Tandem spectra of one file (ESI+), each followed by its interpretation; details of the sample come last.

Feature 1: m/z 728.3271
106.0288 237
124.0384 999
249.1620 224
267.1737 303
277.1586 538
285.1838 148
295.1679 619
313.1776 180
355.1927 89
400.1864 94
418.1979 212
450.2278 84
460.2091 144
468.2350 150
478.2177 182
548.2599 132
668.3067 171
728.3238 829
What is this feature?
Tentative composition C38H50NO13+. Estimated probability 0.67. Elutes at 6.7 min.
Peaks:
106.0288: C6H4NO+
124.0384: C6H6NO2+
249.1620: C19H21+
267.1737: C19H23O+
277.1586: C20H21O+
285.1838: C19H25O2+
295.1679: C20H23O2+
313.1776: C20H25O3+
450.2278: C27H32NO5+
478.2177: C25H34O9+•
668.3067: C36H46NO11+ (loss of C2H4O2)
728.3238: precursor

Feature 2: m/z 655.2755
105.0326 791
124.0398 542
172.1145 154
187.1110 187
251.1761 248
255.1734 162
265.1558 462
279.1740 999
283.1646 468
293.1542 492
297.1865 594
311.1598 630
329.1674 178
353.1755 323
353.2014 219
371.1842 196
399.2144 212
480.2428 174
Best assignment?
Tentative composition C35H43O12+. This ion alone may not settle the call. Estimated probability 0.87. Elutes at 6.9 min.
Peaks:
105.0326: C7H5O+
187.1110: C13H15O+
255.1734: C18H23O+
279.1740: C20H23O+
293.1542: C20H21O2+
297.1865: C20H25O2+
353.1755: C22H25O4+
371.1842: C22H27O5+
399.2144: C24H31O5+

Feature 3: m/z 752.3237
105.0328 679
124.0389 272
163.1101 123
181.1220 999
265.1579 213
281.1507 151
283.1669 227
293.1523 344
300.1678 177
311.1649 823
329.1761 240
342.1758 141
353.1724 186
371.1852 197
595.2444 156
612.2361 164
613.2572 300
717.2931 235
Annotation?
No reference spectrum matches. Tentative formulas, best first: C38H51NNaO13+ (score 0.09, explains 100%). Elutes at 6.9 min.

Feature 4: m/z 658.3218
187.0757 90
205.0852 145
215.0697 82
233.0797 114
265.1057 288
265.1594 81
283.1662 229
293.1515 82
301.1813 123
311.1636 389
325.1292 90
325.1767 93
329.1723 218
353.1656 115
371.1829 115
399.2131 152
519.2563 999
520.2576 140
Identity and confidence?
C35H48NO11+; most likely C35H44O11 as [M+NH4]+. No structure assigned. This scan alone may not settle the call. Estimated probability 0.91. Elutes at 6.7 min.
Peaks:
187.0757: C12H11O2+
205.0852: C12H13O3+
215.0697: C13H11O3+
233.0797: C13H13O4+
265.1057: C14H17O5+
265.1594: C19H21O+
293.1515: C20H21O2+
301.1813: C19H25O3+
311.1636: C20H23O3+
325.1292: C16H21O7+
329.1723: C20H25O4+
371.1829: C22H27O5+
519.2563: C28H39O9+

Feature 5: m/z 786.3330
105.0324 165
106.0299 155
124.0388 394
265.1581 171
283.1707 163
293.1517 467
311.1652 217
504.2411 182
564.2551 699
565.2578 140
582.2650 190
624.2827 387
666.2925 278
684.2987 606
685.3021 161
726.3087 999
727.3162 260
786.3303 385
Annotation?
C40H52NO15+; most likely C40H51NO15 as [M+H]+. No structure assigned. Estimated probability 0.77. Elutes at 7.0 min.
Peaks:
105.0324: C7H5O+
106.0299: C6H4NO+
124.0388: C6H6NO2+
265.1581: C19H21O+
283.1707: C19H23O2+
293.1517: C20H21O2+
311.1652: C20H23O3+
582.2650: C29H42O12+•
624.2827: C34H42NO10+
666.2925: C36H44NO11+
684.2987: C36H46NO12+
726.3087: C38H48NO13+ (loss of C2H4O2)
727.3162: C38H49NO13+•
786.3303: precursor
Structure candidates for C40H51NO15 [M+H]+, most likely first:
Euphodendrophane F, (rel)-, CC(=O)OCC1=CC2C(OC(C)=O)C(C)(OC(C)=O)CC2(OC(C)=O)C(=O)C(C)C=CC(C)(C)C(OC(=O)c2cccnc2)C(OC(C)=O)C1OC(=O)C(C)C, p=12%
none of these, p=88%

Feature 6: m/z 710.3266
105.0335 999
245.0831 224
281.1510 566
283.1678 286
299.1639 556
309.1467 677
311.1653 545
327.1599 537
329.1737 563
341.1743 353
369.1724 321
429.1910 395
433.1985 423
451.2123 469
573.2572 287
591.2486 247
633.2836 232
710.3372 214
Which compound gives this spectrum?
Tentative composition C40H49NNaO9+. This ion alone may not settle the call. Estimated probability 0.75. Elutes at 7.0 min.
Peaks:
105.0335: C7H5O+
245.0831: C17H11NO+•
281.1510: C17H22NaO2+
311.1653: C20H23O3+
327.1599: C20H23O4+
573.2572: C36H38NaO5+
710.3372: precursor

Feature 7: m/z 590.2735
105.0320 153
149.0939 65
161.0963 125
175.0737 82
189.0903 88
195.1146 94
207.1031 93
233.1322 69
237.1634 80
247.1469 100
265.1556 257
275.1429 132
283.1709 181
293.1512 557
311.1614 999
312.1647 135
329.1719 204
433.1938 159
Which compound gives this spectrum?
C34H40NO8+; most likely C34H36O8 as [M+NH4]+. No structure assigned. Elutes at 6.7 min.

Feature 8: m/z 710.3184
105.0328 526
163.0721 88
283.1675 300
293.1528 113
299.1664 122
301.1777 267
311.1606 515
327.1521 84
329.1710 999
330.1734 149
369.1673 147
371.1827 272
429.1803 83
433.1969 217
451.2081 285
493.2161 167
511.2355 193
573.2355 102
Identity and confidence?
Composition C38H48NO12+; not identified further. Estimated probability 0.99. Elutes at 6.7 min.
Peaks:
105.0328: C7H5O+
283.1675: C19H23O2+
293.1528: C20H21O2+
301.1777: C19H25O3+
369.1673: C22H25O5+
371.1827: C22H27O5+
433.1969: C19H31NO10+•
451.2081: C27H31O6+
493.2161: C21H35NO12+•

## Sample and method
Organism: Euphorbia cyparissias
Acquired on: Maxis II q-TOF
Preparation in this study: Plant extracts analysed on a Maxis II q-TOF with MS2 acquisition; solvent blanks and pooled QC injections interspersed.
Dataset: Various plant parts
